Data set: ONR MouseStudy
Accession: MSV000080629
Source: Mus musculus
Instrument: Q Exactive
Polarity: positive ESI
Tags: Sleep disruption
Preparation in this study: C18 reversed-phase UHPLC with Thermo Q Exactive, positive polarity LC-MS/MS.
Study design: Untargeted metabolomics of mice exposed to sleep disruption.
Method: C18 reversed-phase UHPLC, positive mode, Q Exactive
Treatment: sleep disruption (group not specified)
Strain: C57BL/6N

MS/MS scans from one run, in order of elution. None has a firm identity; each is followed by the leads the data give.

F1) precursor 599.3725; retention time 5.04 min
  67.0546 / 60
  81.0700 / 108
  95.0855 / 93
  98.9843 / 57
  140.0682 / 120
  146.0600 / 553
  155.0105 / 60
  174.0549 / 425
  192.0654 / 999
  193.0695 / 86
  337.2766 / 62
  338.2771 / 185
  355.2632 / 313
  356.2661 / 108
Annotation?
Best ion formula, uncertain: C34H51N2O7+. A better scan would help confirm this.

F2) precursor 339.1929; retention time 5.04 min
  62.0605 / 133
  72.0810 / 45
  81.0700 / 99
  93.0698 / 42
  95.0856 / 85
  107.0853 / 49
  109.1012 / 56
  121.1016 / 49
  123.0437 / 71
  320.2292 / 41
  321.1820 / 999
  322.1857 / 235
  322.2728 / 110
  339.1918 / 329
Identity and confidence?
Precursor loses H2O to 321.1820. Main product ions: 321.1820 C20H26NaO2+, 95.0856 C7H11+, 81.0700 C6H9+. Tentatively CC(C)(O)c1ccc2c(c1)CCC1C(C)(C(=O)O)CCCC21C (C20H28O3, [M+Na]+).
Structure candidates for C20H28O3 [M+Na]+, most likely first: 0.51 CC(C)(O)c1ccc2c(c1)CCC1C(C)(C(=O)O)CCCC21C; 0.10 CC(C)c1ccc2c(c1)C(O)CC1C(C)(C(=O)O)CCCC21C; 0.03 CC(C)c1ccc2c(c1)CCC1C(C)(C(=O)O)CC(O)CC21C; 0.36 other

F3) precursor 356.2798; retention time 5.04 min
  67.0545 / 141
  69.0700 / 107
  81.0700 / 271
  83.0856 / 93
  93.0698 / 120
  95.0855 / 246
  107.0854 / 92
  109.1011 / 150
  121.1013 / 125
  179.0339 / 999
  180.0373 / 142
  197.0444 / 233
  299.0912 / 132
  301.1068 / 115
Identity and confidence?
Fragments: 109.1011 C8H13+, 95.0855 C7H11+, 93.0698 C7H9+, 81.0700 C6H9+, 69.0700 C5H9+, 67.0545 C5H7+. Best ion formula, uncertain: C20H38NO4+.

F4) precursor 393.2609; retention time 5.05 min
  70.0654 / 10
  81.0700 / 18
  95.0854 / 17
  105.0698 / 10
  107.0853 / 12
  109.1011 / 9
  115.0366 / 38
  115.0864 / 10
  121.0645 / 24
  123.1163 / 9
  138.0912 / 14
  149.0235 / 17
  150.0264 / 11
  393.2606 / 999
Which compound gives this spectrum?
Small ions: 123.1163 C9H15+, 115.0864 C5H11N2O+, 109.1011 C8H13+, 107.0853 C8H11+, 105.0698 C8H9+, 95.0854 C7H11+, 81.0700 C6H9+, 70.0654 C4H8N+. Formula candidates: C19H33N6O3+ 0.08.

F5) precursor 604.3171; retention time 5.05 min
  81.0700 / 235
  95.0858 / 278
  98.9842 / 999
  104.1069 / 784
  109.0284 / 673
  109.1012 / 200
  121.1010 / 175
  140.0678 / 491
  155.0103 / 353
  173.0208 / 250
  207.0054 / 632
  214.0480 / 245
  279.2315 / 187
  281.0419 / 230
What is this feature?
Small ions: 109.1012 C8H13+, 104.1069 C5H14NO+, 95.0858 C7H11+, 81.0700 C6H9+.

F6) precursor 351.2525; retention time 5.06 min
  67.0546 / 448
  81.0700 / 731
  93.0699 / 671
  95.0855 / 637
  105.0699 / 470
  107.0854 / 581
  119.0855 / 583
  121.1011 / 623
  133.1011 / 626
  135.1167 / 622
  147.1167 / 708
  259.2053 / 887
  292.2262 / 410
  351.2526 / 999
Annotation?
C21H35O4+; most likely C21H34O4 as [M+H]+. No structure assigned.

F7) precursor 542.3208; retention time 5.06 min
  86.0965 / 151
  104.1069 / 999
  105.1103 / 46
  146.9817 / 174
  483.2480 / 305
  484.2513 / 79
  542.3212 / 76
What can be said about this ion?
Precursor loses C3H9N to 483.2480. Fragments: 483.2480 C23H41NaO7P+, 104.1069 C5H14NO+. C26H50NNaO7P+; most likely C26H50NO7P as [M+Na]+. No structure assigned.

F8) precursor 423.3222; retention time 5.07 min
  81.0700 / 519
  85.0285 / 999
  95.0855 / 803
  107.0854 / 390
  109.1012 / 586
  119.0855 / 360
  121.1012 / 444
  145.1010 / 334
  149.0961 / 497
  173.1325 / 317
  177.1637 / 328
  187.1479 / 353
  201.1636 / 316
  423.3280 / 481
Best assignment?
Best ion formula, uncertain: C29H43O2+. A better scan would help confirm this.
